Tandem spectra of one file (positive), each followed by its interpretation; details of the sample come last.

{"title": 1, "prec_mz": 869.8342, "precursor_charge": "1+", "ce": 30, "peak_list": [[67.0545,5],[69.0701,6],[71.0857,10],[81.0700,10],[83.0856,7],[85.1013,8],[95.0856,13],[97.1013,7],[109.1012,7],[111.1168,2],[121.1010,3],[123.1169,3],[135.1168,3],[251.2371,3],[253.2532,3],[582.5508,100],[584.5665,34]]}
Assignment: Small ions: 109.1012 C8H13+, 97.1013 C7H13+, 95.0856 C7H11+, 85.1013 C6H13+, 83.0856 C6H11+, 81.0700 C6H9+, 71.0857 C5H11+, 69.0701 C5H9+, 67.0545 C5H7+. Observed at 844 s.

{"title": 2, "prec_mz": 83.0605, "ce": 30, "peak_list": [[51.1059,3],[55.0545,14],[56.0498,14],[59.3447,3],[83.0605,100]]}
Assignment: Likely formula C4H6N2 ([M+H]+, ion C4H7N2+). Observed at 844 s.

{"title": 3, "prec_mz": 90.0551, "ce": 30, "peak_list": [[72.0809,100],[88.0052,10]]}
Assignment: The ion is C3H8NO2+. Much of the strong signal is not assigned to this ion. Observed at 844 s.

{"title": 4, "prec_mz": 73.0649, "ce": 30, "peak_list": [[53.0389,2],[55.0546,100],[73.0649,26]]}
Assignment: Likely formula C4H8O ([M+H]+, ion C4H9O+). Confidence 0.95. Observed at 845 s.
Peak formulas, by exact mass: m/z 55.0546 C4H7+ (H2O lost); m/z 73.0649 C4H9O+ (precursor)
Possible structures for C4H8O [M+H]+ (probability): Butanone, CCC(C)=O: 0.47; 2-methylpropanal, CC(C)C=O: 0.11; other: 0.42

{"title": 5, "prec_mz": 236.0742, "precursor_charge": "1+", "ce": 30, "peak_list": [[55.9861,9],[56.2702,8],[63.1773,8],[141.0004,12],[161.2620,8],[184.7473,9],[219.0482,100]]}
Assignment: The ion is C12H14NO2S+. Confidence 0.92. Observed at 845 s.
Peak formulas, by exact mass: m/z 141.0004 C6H5O2S+ (C6H9N lost); m/z 219.0482 C12H11O2S+ (NH3 lost)

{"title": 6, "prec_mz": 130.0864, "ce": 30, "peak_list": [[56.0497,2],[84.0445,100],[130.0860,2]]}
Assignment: [M+H]+ of C6H11NO2; best candidate, uncertain: Pipecolic acid, O=C(O)C1CCCCN1. Likely class: Carboxylic acids and derivatives. Confidence 0.65. The spectrum may be mixed. Observed at 846 s.
Peak formulas, by exact mass: m/z 84.0445 C4H6NO+ (C2H6O lost); m/z 130.0860 C6H12NO2+ (precursor)
Possible structures for C6H11NO2 [M+H]+ (probability): Pipecolic acid, O=C(O)C1CCCCN1: 0.65; other: 0.35

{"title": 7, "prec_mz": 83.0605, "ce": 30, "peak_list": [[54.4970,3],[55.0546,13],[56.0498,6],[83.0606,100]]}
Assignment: Likely formula C4H6N2 ([M+H]+, ion C4H7N2+). Observed at 848 s.

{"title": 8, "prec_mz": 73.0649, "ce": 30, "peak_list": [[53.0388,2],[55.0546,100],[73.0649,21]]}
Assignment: The ion is C4H9O+. Confidence 1.00. Observed at 849 s.
Peak formulas, by exact mass: m/z 55.0546 C4H7+ (H2O lost); m/z 73.0649 C4H9O+ (precursor)
Possible structures for C4H8O [M+H]+ (probability): 2-methylpropanal, CC(C)C=O: 0.16; Butanone, CCC(C)=O: 0.09; Butanal, CCCC=O: 0.04; other: 0.71

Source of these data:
Source: Arabidopsis thaliana
MS platform: Thermo Q Exactive HF hybrid Orbitrap
Material: plant tissue
Method: HILIC amide, positive mode
Dataset: Arabidopsis Nit1 knockout metabolomics
Accession: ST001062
